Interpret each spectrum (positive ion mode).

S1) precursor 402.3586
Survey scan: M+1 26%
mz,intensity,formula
57.0698,30,
59.0605,66,
103.0383,25,
129.0524,25,
131.0706,24,
133.0837,38,
185.0154,26,
185.0775,24,
240.2295,73,
283.2626,999,C18H35O2+
284.2669,49,
285.2709,40,
402.3561,215,C23H48NO4+ (precursor)
What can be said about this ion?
Tentatively 2-hexadecanoyloxyethyl-bis(2-hydroxyethyl)-methylazanium, CCCCCCCCCCCCCCCC(=O)OCC[N+](C)(CCO)CCO or a related isomer (C23H48NO4, [M]+). This scan alone may not settle the call. RT 912 s. CE 20.
Chance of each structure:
  2-hexadecanoyloxyethyl-bis(2-hydroxyethyl)-methylazanium, CCCCCCCCCCCCCCCC(=O)OCC[N+](C)(CCO)CCO as [M]+: 0.64
  2-[2-[2-(methylamino)ethoxy]ethoxy]ethyl hexadecanoate, CCCCCCCCCCCCCCCC(=O)OCCOCCOCCNC as [M+H]+: 0.05
  something else: 0.31

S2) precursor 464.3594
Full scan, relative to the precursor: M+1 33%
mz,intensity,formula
57.0700,174,C4H9+
59.0612,111,
76.9966,76,
89.0594,22,
97.1013,67,C7H13+
158.9996,90,
171.1380,999,C10H19O2+
172.1379,24,
213.0091,248,
235.9833,23,
241.0027,337,
385.3513,21,
What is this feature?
[M+NH4]+ of C24H46O7; best candidate, uncertain: Tetraethylene glycol di(2-ethylhexanoate), CCCCC(CC)C(=O)OCCOCCOCCOCCOC(=O)C(CC)CCCC. RT 925 s. CE 20.
Chance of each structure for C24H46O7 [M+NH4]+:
  Tetraethylene glycol di(2-ethylhexanoate), CCCCC(CC)C(=O)OCCOCCOCCOCCOC(=O)C(CC)CCCC: 0.67
  2-[2-[2-(2-octanoyloxyethoxy)ethoxy]ethoxy]ethyl octanoate, CCCCCCCC(=O)OCCOCCOCCOCCOC(=O)CCCCCCC: 0.04
  CCCCCCCC(=O)OCCOCCOCCOCCOC(=O)C(CC)CCCC: 0.03
  something else: 0.26

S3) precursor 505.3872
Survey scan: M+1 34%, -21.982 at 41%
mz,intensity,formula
42.0330,75,C2H4N+
59.0606,999,C2H7N2+
89.0588,54,
213.0055,58,
239.0238,29,
324.1585,45,
390.1495,34,
417.0390,38,
430.2247,34,
Best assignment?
Ion formula probably C26H53N2O7+. Another ion of the same compound would help confirm this. RT 909 s. CE 20.

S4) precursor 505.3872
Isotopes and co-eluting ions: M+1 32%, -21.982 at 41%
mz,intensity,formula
59.0604,999,C2H7N2+
78.9578,26,
82.9452,41,
85.0446,40,
What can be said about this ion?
Ion formula probably C26H53N2O7+. Another ion of the same compound would help confirm this. RT 928 s. CE 20.

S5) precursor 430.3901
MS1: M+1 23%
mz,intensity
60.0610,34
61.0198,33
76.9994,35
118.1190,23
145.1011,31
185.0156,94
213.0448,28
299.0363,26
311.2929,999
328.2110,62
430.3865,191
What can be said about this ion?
Ion formula probably C25H52NO4+. RT 922 s. CE 20.

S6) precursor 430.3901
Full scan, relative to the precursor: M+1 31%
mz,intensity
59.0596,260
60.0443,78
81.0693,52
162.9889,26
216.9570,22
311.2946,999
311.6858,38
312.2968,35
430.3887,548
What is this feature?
Candidate ion formulas, none certain: C25H52NO4+, score 0.82. Under C25H52NO4+: assigned ions: 311.2946 C20H39O2+, 81.0693 C6H9+, 60.0443 C2H6NO+. RT 914 s. CE 20.

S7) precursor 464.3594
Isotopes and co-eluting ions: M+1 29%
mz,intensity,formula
57.0696,228,C4H9+
59.0592,113,
76.9964,68,
90.0796,24,
92.9691,48,
105.0309,53,
111.0819,33,
131.0027,23,
156.9821,20,
158.9982,60,
171.1377,999,C10H19O2+
172.1413,48,
213.0070,51,
213.0449,62,
226.9910,26,
241.0060,55,
256.9763,22,
Identity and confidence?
[M+NH4]+ of C24H46O7; best candidate, uncertain: Tetraethylene glycol di(2-ethylhexanoate), CCCCC(CC)C(=O)OCCOCCOCCOCCOC(=O)C(CC)CCCC. RT 917 s. CE 20.
Chance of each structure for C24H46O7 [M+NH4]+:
  Tetraethylene glycol di(2-ethylhexanoate), CCCCC(CC)C(=O)OCCOCCOCCOCCOC(=O)C(CC)CCCC: 0.65
  2-[2-[2-(2-octanoyloxyethoxy)ethoxy]ethoxy]ethyl octanoate, CCCCCCCC(=O)OCCOCCOCCOCCOC(=O)CCCCCCC: 0.04
  CCCCCCCC(=O)OCCOCCOCCOCCOC(=O)C(CC)CCCC: 0.03
  something else: 0.28

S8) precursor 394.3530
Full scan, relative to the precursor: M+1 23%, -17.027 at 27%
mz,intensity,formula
45.0344,411,C2H5O+
59.0617,186,
76.9964,155,
89.0595,431,
105.0285,138,
133.0841,326,
134.0923,101,
163.0919,118,
188.9662,128,
195.1227,999,C8H19O5+
321.1367,237,
357.3298,57,
378.3280,118,
What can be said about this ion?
Likely formula C21H44O5 ([M+NH4]+, ion C21H48NO5+). Class: Organooxygen compounds. This scan alone may not settle the call. RT 927 s. CE 20.
Chance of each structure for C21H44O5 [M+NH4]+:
  2-[2-[2-(2-tridecoxyethoxy)ethoxy]ethoxy]ethanol, CCCCCCCCCCCCCOCCOCCOCCOCCO: 0.14
  CCCCCCCCCCCC(C)OCCOCCOCCOCCO (in silico): 0.03
  something else: 0.83

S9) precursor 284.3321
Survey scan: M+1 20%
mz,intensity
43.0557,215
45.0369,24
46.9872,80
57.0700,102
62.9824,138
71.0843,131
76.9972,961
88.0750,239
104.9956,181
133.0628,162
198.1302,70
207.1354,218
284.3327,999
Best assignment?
By mass alone: 57.0700 C4H9+. RT 907 s. CE 20.

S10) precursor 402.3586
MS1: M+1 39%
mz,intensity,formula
45.0349,27,
57.0698,29,
67.0544,36,
83.0847,56,C6H11+
89.0596,39,
104.9918,22,
105.0264,39,
185.0144,26,
217.1104,54,
238.9864,28,
241.2328,28,
283.2623,999,C18H35O2+
313.2926,23,
384.2478,23,
402.3572,204,C23H48NO4+ (precursor)
Identity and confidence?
Tentatively 2-hexadecanoyloxyethyl-bis(2-hydroxyethyl)-methylazanium, CCCCCCCCCCCCCCCC(=O)OCC[N+](C)(CCO)CCO or a related isomer (C23H48NO4, [M]+). RT 915 s. CE 20.
Chance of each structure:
  2-hexadecanoyloxyethyl-bis(2-hydroxyethyl)-methylazanium, CCCCCCCCCCCCCCCC(=O)OCC[N+](C)(CCO)CCO as [M]+: 0.47
  2-[2-[2-(methylamino)ethoxy]ethoxy]ethyl hexadecanoate, CCCCCCCCCCCCCCCC(=O)OCCOCCOCCNC as [M+H]+: 0.05
  something else: 0.48

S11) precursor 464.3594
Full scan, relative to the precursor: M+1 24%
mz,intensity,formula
57.0699,30,
59.0618,141,
60.0476,20,
76.9964,136,
81.0672,108,
84.0888,28,
89.0595,67,
133.0878,49,
158.9983,44,
164.9171,69,
171.1382,999,C10H19O2+
171.8133,31,
173.2104,22,
186.9930,41,
213.0093,163,
226.9907,53,
241.0043,57,
269.0684,26,
283.0442,32,
What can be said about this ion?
[M+NH4]+ of C24H46O7; best candidate, uncertain: Tetraethylene glycol di(2-ethylhexanoate), CCCCC(CC)C(=O)OCCOCCOCCOCCOC(=O)C(CC)CCCC. RT 913 s. CE 20.
Chance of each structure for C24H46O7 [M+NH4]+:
  Tetraethylene glycol di(2-ethylhexanoate), CCCCC(CC)C(=O)OCCOCCOCCOCCOC(=O)C(CC)CCCC: 0.64
  2-[2-[2-(2-octanoyloxyethoxy)ethoxy]ethoxy]ethyl octanoate, CCCCCCCC(=O)OCCOCCOCCOCCOC(=O)CCCCCCC: 0.04
  CCCCCCCC(=O)OCCOCCOCCOCCOC(=O)C(CC)CCCC: 0.03
  something else: 0.29

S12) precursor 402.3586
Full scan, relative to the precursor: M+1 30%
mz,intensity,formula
45.0349,47,
59.0614,65,
89.0586,84,
92.9725,40,
103.0387,26,
147.0989,54,
159.0370,41,
185.0145,51,
199.1693,21,
241.2342,85,
283.2627,999,C18H35O2+
285.1461,26,
402.3583,330,C23H48NO4+ (precursor)
Identity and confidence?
Tentatively 2-hexadecanoyloxyethyl-bis(2-hydroxyethyl)-methylazanium, CCCCCCCCCCCCCCCC(=O)OCC[N+](C)(CCO)CCO or a related isomer (C23H48NO4, [M]+). This scan alone may not settle the call. RT 908 s. CE 20.
Chance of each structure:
  2-hexadecanoyloxyethyl-bis(2-hydroxyethyl)-methylazanium, CCCCCCCCCCCCCCCC(=O)OCC[N+](C)(CCO)CCO as [M]+: 0.64
  2-[2-[2-(methylamino)ethoxy]ethoxy]ethyl hexadecanoate, CCCCCCCCCCCCCCCC(=O)OCCOCCOCCNC as [M+H]+: 0.05
  something else: 0.31

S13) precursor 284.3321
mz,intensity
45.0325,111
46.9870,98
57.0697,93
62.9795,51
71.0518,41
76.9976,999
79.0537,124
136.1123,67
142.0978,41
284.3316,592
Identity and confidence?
Ion formula probably C19H42N+. This scan alone may not settle the call. Much of the strong signal is not assigned to this ion. The spectrum may be mixed. RT 920 s. CE 20.

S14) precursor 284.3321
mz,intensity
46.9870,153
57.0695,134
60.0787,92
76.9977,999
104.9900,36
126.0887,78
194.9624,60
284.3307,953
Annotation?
Ion formula probably C19H42N+. This scan alone may not settle the call. Much of the strong signal is not assigned to this ion. RT 924 s. CE 20.

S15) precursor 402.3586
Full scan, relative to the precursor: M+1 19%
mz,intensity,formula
69.0721,43,
76.9965,32,
85.1019,34,
89.0595,23,
127.1131,36,
129.0195,70,
185.0120,70,
213.0454,44,
241.2379,32,
270.9991,32,
283.2634,999,C18H35O2+
284.2669,63,
402.3592,161,C23H48NO4+ (precursor)
Which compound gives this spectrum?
Tentatively 2-hexadecanoyloxyethyl-bis(2-hydroxyethyl)-methylazanium, CCCCCCCCCCCCCCCC(=O)OCC[N+](C)(CCO)CCO or a related isomer (C23H48NO4, [M]+). This scan alone may not settle the call. RT 924 s. CE 20.
Chance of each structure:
  2-hexadecanoyloxyethyl-bis(2-hydroxyethyl)-methylazanium, CCCCCCCCCCCCCCCC(=O)OCC[N+](C)(CCO)CCO as [M]+: 0.64
  2-[2-[2-(methylamino)ethoxy]ethoxy]ethyl hexadecanoate, CCCCCCCCCCCCCCCC(=O)OCCOCCOCCNC as [M+H]+: 0.05
  something else: 0.31

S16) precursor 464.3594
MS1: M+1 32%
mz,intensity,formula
46.9871,38,
57.0703,115,C4H9+
59.0608,40,
64.9789,21,
76.9970,100,
83.0876,34,
88.1106,52,
99.1174,38,
105.0274,34,
159.0025,33,
171.1382,999,C10H19O2+
172.1416,89,
173.0913,64,
213.0093,118,
241.0035,281,
242.9574,24,
285.0300,27,
428.2371,28,
Best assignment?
[M+NH4]+ of C24H46O7; best candidate, uncertain: Tetraethylene glycol di(2-ethylhexanoate), CCCCC(CC)C(=O)OCCOCCOCCOCCOC(=O)C(CC)CCCC. RT 921 s. CE 20.
Chance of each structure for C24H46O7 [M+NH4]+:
  Tetraethylene glycol di(2-ethylhexanoate), CCCCC(CC)C(=O)OCCOCCOCCOCCOC(=O)C(CC)CCCC: 0.65
  2-[2-[2-(2-octanoyloxyethoxy)ethoxy]ethoxy]ethyl octanoate, CCCCCCCC(=O)OCCOCCOCCOCCOC(=O)CCCCCCC: 0.04
  CCCCCCCC(=O)OCCOCCOCCOCCOC(=O)C(CC)CCCC: 0.03
  something else: 0.28

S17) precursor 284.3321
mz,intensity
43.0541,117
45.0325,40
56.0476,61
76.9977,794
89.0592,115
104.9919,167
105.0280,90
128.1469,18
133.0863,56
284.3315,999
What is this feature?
By mass alone: 43.0541 C3H7+. RT 912 s. CE 20.

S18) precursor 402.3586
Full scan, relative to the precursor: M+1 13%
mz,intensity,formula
45.0347,42,
47.0368,31,
76.9963,25,
127.1108,65,C8H15O+
149.1360,29,
159.0332,44,
170.9975,21,
175.0965,28,
185.9107,26,
195.1172,29,
213.0451,150,
283.2638,999,C18H35O2+
284.2676,105,
402.3568,198,C23H48NO4+ (precursor)
What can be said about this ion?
Tentatively 2-hexadecanoyloxyethyl-bis(2-hydroxyethyl)-methylazanium, CCCCCCCCCCCCCCCC(=O)OCC[N+](C)(CCO)CCO or a related isomer (C23H48NO4, [M]+). This scan alone may not settle the call. RT 919 s. CE 20.
Chance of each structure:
  2-hexadecanoyloxyethyl-bis(2-hydroxyethyl)-methylazanium, CCCCCCCCCCCCCCCC(=O)OCC[N+](C)(CCO)CCO as [M]+: 0.64
  2-[2-[2-(methylamino)ethoxy]ethoxy]ethyl hexadecanoate, CCCCCCCCCCCCCCCC(=O)OCCOCCOCCNC as [M+H]+: 0.05
  something else: 0.31

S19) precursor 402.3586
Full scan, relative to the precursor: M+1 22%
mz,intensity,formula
43.0168,37,
59.0617,39,
76.9964,28,
89.0594,36,
129.0170,39,
129.0525,36,
157.0135,33,
185.0115,45,
256.9875,37,
282.2491,20,
283.2621,999,C18H35O2+
402.3572,267,C23H48NO4+ (precursor)
Which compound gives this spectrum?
Tentatively 2-hexadecanoyloxyethyl-bis(2-hydroxyethyl)-methylazanium, CCCCCCCCCCCCCCCC(=O)OCC[N+](C)(CCO)CCO or a related isomer (C23H48NO4, [M]+). This scan alone may not settle the call. RT 927 s. CE 20.
Chance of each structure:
  2-hexadecanoyloxyethyl-bis(2-hydroxyethyl)-methylazanium, CCCCCCCCCCCCCCCC(=O)OCC[N+](C)(CCO)CCO as [M]+: 0.64
  2-[2-[2-(methylamino)ethoxy]ethoxy]ethyl hexadecanoate, CCCCCCCCCCCCCCCC(=O)OCCOCCOCCNC as [M+H]+: 0.05
  something else: 0.31

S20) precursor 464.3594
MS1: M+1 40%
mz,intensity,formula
45.0347,37,
57.0699,121,C4H9+
59.0605,66,
76.9967,263,
90.0629,44,
92.9695,96,
104.9940,21,
133.0839,50,
171.1387,999,C10H19O2+
186.9957,77,
213.0097,135,
213.0451,37,
241.0012,171,
241.0385,28,
333.0056,39,
What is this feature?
Ion formula probably C24H50NO7+. This spectrum alone may not be enough to confirm it. RT 929 s. CE 20.
Chance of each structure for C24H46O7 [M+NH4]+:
  Tetraethylene glycol di(2-ethylhexanoate), CCCCC(CC)C(=O)OCCOCCOCCOCCOC(=O)C(CC)CCCC: 0.48
  2-[2-[2-(2-octanoyloxyethoxy)ethoxy]ethoxy]ethyl octanoate, CCCCCCCC(=O)OCCOCCOCCOCCOC(=O)CCCCCCC: 0.03
  something else: 0.49

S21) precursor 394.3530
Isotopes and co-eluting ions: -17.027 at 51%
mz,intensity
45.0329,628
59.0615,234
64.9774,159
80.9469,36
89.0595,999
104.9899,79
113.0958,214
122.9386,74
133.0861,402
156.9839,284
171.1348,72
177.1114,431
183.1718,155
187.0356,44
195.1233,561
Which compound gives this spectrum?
By mass alone: 133.0861 C6H13O3+, 113.0958 C7H13O+, 89.0595 C4H9O2+, 45.0329 C2H5O+. Commonly read as 133.0861 (polyethylene glycol unit), 89.0595 (polyethylene glycol unit), though other structures fit. RT 909 s. CE 20.

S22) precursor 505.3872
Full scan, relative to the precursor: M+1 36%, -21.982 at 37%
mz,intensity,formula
59.0608,999,C2H7N2+
89.0609,78,
98.0956,75,C6H12N+
134.1038,45,
151.0951,82,
164.1249,64,
213.0118,32,
241.0051,55,
268.9953,34,
325.2107,67,
435.4606,43,
What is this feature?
Ion formula probably C26H53N2O7+. Another ion of the same compound would help confirm this. RT 919 s. CE 20.

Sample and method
Species named by the depositors: Mesocricetus auratus
Instrument: Agilent 6545 QTOF
Sample: material: Brain; chromatography: Reversed phase; Agilent InfinityLab Poroshell 120 EC-C18 (100 x 3mm,2.7um)
Project: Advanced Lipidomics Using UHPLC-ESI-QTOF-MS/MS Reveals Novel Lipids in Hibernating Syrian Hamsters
